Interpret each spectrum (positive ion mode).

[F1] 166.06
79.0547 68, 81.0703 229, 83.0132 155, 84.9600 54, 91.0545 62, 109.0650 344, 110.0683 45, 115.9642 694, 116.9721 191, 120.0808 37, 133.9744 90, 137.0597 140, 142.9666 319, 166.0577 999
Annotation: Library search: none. Formula: undetermined. Small ions: 83.0132 C4H3O2+. tR 230 s.

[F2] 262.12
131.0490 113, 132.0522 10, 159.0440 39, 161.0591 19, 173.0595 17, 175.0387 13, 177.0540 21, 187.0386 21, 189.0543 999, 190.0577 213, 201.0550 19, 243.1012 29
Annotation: Probably not a sample metabolite as such: calcium adduct ion, CaC9H22N2O4+. tR 229 s.

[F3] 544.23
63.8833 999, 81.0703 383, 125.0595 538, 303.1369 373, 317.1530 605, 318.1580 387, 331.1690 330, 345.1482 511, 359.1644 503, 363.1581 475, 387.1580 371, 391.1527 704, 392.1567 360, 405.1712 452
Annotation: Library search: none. Formula: undetermined. Small ions: 81.0703 C6H9+. tR 234 s.

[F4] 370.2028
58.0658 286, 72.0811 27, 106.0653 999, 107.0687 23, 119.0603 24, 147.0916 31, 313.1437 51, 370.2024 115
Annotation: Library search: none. Formula: undetermined. Small ions: 106.0653 C7H8N+, 58.0658 C3H8N+. tR 230 s.

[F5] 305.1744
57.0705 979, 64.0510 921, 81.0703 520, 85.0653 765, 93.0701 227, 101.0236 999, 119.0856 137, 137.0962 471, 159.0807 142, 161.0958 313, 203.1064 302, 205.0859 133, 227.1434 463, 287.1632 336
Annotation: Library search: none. Formula: undetermined. Small ions: 137.0962 C9H13O+, 119.0856 C9H11+, 101.0236 C4H5O3+, 93.0701 C7H9+, 85.0653 C5H9O+, 81.0703 C6H9+, 57.0705 C4H9+. tR 242 s.

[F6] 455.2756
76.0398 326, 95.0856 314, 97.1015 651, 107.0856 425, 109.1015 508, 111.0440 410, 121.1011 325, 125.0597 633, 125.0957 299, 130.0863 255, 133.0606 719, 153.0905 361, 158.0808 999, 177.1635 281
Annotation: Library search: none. Formula: undetermined. Small ions: 130.0863 C6H12NO2+, 125.0597 C7H9O2+, 111.0440 C6H7O2+, 109.1015 C8H13+, 107.0856 C8H11+, 97.1015 C7H13+, 95.0856 C7H11+, 76.0398 C2H6NO2+. tR 244 s.

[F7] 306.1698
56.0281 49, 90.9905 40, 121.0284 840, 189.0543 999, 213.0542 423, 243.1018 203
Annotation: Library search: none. Formula: undetermined. tR 228 s.

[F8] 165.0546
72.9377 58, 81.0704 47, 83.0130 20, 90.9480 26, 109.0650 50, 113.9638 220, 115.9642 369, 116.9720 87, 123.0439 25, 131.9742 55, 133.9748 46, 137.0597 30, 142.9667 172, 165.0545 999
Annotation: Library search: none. Formula: undetermined. Small ions: 109.0650 C7H9O+, 83.0130 C4H3O2+, 81.0704 C6H9+. tR 232 s.

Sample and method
Organism: Euphorbiaceae
Acquired on: Q-Exactive Plus
Study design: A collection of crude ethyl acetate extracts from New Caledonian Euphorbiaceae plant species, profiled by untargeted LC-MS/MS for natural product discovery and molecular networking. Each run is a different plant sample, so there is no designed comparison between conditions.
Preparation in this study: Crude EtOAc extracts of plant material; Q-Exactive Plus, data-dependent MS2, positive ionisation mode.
Run details: setting: New Caledonia; method: Q-Exactive Plus, ddMS2, positive mode; extract: ethyl acetate; material: plant crude extract
Dataset: New Caledonian Euphorbiaceae part1
